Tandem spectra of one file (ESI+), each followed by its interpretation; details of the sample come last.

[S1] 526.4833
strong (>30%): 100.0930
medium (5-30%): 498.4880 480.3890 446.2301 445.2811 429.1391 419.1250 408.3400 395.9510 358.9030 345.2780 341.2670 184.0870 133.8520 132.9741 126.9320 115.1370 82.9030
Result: Tentative composition C32H64NO4+. Some main peaks are unassigned, so the spectrum may be mixed. Eluted at 148 s.

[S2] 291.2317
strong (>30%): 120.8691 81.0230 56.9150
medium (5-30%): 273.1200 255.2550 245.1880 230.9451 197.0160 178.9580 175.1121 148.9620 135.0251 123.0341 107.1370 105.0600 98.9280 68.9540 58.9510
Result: Tentative composition C19H31O2+. Some main peaks are unassigned, so the spectrum may be mixed. Eluted at 148 s.

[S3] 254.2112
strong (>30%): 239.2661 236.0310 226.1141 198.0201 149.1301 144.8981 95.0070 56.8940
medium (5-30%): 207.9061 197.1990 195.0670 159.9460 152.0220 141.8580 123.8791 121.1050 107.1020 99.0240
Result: Tentative composition C15H28NO2+. Some main peaks are unassigned, so the spectrum may be mixed. Eluted at 149 s.

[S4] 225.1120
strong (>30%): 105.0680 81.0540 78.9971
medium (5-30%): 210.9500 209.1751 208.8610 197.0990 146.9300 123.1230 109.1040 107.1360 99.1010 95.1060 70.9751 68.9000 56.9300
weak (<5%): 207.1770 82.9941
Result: The ion is C12H17O4+. This scan alone may not settle the call. Eluted at 150 s.

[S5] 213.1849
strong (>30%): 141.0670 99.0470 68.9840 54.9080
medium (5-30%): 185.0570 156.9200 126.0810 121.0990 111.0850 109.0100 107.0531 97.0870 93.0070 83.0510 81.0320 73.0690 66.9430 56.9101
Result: Tentative composition C13H25O2+. Some main peaks are unassigned, so the spectrum may be mixed. Eluted at 150 s.

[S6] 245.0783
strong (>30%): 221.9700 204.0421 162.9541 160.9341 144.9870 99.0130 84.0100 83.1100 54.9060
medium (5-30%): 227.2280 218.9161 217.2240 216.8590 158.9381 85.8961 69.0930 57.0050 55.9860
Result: Tentative composition C12H14NaO4+. Some main peaks are unassigned, so the spectrum may be mixed. Eluted at 150 s.

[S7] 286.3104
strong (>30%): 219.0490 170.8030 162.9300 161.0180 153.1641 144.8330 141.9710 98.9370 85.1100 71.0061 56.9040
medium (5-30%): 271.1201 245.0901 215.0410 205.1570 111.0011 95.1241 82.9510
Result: Tentative composition C18H40NO+. Some main peaks are unassigned, so the spectrum may be mixed. Eluted at 150 s.

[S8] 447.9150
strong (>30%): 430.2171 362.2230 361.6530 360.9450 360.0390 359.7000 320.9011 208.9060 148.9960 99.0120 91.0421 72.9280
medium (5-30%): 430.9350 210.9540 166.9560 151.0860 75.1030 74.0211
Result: No confident formula. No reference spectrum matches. Eluted at 150 s.

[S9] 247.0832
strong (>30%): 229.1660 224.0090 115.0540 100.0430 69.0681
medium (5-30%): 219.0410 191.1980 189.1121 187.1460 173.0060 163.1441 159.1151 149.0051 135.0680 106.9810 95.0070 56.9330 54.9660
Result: No confident formula. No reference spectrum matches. Eluted at 150 s.

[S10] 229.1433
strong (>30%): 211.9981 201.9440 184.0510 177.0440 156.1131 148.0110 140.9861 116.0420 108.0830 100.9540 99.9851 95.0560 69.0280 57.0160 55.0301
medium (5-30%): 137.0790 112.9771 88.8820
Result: No confident formula. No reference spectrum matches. Eluted at 151 s.

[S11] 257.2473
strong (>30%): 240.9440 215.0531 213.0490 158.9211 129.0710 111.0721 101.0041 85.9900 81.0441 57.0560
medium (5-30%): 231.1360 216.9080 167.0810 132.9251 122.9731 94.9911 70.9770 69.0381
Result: Tentative composition C16H33O2+. Some main peaks are unassigned, so the spectrum may be mixed. Eluted at 151 s.

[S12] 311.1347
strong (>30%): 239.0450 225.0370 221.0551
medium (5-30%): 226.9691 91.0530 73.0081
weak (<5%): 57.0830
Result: Likely siloxane background ion. This scan alone may not settle the call. Eluted at 151 s.

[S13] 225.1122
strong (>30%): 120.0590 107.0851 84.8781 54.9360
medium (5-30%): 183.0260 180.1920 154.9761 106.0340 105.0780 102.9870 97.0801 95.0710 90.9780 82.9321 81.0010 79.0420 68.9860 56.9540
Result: The ion is C12H17O4+. This scan alone may not settle the call. Some main peaks are unassigned, so the spectrum may be mixed. Eluted at 151 s.

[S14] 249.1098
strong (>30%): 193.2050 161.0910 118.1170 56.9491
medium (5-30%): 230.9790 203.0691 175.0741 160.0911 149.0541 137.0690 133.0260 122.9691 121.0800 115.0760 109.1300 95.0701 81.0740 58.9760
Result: Tentative composition C12H18NaO4+. This ion alone may not settle the call. Some main peaks are unassigned, so the spectrum may be mixed. Eluted at 151 s.

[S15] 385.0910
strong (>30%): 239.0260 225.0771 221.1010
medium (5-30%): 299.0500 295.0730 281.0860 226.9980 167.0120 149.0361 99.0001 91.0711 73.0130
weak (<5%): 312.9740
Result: Candidate ion formulas, none certain: C17H17F3N2O3P+ (77% of fragment height). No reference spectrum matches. Eluted at 151 s.

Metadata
Sample origin: Homo sapiens
Acquired on: Orbitrap Eclipse
Study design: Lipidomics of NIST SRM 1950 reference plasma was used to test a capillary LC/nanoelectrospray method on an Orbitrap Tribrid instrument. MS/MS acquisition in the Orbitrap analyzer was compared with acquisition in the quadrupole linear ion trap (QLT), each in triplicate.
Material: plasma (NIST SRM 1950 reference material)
Method: MS/MS in quadrupole linear ion trap
Dataset: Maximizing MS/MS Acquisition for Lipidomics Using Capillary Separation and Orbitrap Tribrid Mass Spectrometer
Keywords: lipidomics, nanoLC, tribrid instrument
Repository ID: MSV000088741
